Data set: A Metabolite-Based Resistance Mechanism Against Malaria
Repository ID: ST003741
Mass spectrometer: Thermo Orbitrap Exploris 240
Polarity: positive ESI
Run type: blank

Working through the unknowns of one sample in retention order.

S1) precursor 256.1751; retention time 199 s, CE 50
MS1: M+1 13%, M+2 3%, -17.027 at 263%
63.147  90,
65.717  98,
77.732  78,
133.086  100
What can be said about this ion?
Composition C10H26NO6+; not identified further. This ion alone may not settle the call. Some main peaks are unassigned, so the spectrum may be mixed.

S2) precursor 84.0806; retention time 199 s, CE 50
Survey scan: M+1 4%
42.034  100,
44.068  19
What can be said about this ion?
Composition C5H10N+; not identified further. This scan alone may not settle the call.
Annotated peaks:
- 42.034 C2H4N+ (C3H6 lost)

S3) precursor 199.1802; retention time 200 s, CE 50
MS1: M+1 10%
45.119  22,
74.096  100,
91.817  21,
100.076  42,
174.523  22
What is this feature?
Likely formula C11H22N2O ([M+H]+, ion C11H23N2O+). Likely class: Organic carbonic acids and derivatives.
Annotated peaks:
- 100.076 C5H10NO+ (C6H13N lost)
- 74.096 C4H12N+
Candidates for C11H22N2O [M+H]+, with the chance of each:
- 3-cyclohexyl-1,1-diethylurea, CCN(CC)C(=O)NC1CCCCC1 (0.22)
- not listed (0.78)

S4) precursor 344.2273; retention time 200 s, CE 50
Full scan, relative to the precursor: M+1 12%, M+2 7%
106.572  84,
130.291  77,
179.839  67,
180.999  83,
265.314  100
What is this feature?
Ion formula probably C14H34NO8+. This scan alone may not settle the call. Some main peaks are unassigned, so the spectrum may be mixed.

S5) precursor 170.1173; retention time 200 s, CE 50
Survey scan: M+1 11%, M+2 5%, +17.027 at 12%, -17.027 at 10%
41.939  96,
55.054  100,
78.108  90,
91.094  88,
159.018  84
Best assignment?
Composition C9H16NO2+; not identified further. Some main peaks are unassigned, so the spectrum may be mixed.

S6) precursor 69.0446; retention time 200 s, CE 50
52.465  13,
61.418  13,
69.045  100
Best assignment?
Ion formula probably C3H5N2+. Possibly formed in the source.

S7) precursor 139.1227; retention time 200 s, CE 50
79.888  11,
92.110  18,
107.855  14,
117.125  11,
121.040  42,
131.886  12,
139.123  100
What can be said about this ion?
Composition C8H15N2+; not identified further. This scan alone may not settle the call. The spectrum may be mixed.

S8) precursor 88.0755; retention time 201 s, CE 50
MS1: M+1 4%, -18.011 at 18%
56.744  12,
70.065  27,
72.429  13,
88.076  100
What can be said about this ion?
Composition C4H10NO+; not identified further. This scan alone may not settle the call.
Annotated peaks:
- 88.076 C4H10NO+ (precursor)
- 70.065 C4H8N+ (H2O lost)
Candidates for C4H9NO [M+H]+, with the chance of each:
- 2-(1-Aziridinyl)ethanol, OCCN1CC1 (0.09)
- (1-methylaziridin-2-yl)methanol, CN1CC1CO (0.05)
- 1-(methylamino)prop-2-en-1-ol, C=CC(O)NC (0.04)
- 2-aminobut-3-en-2-ol, C=CC(C)(N)O (0.03)
- not listed (0.79)

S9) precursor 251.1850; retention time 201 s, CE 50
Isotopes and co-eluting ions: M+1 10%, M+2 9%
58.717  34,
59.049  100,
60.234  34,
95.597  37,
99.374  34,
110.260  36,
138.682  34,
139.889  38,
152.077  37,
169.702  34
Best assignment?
Ion formula probably C12H27O5+. Some main peaks are unassigned, so the spectrum may be mixed.

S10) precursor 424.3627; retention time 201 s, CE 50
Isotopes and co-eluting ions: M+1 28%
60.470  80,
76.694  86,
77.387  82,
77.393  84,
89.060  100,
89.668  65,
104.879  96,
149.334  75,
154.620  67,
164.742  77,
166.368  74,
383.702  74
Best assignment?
Ion formula probably C22H50NO6+. This scan alone may not settle the call. Some main peaks are unassigned, so the spectrum may be mixed.

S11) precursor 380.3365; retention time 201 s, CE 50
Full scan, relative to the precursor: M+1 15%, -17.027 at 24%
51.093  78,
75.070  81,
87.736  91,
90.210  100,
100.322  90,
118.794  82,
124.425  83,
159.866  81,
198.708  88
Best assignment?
Ion formula probably C20H46NO5+. This scan alone may not settle the call. Some main peaks are unassigned, so the spectrum may be mixed.

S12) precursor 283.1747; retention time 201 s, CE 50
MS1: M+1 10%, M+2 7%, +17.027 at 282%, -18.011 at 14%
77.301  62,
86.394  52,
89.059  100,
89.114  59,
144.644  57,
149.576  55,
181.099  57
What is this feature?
Ion formula probably C12H27O7+. Some main peaks are unassigned, so the spectrum may be mixed.

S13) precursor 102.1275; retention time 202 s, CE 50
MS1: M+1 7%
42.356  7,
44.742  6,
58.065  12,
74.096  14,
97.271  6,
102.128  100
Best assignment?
Likely formula C6H15N ([M+H]+, ion C6H16N+). Likely class: Organonitrogen compounds.
Annotated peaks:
- 102.128 C6H16N+ (precursor)
- 74.096 C4H12N+ (C2H4 lost)
- 58.065 C3H8N+ (C3H8 lost)
Candidates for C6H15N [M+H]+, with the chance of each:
- Triethylamine, CCN(CC)CC (0.45)
- not listed (0.55)

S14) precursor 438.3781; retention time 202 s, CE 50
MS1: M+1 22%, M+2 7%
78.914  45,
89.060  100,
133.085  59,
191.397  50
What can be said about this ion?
Ion formula probably C23H52NO6+. This scan alone may not settle the call.

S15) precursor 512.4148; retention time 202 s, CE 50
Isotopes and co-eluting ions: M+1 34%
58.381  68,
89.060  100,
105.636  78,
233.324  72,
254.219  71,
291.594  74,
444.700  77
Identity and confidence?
Composition C26H58NO8+; not identified further. This scan alone may not settle the call. Some main peaks are unassigned, so the spectrum may be mixed.
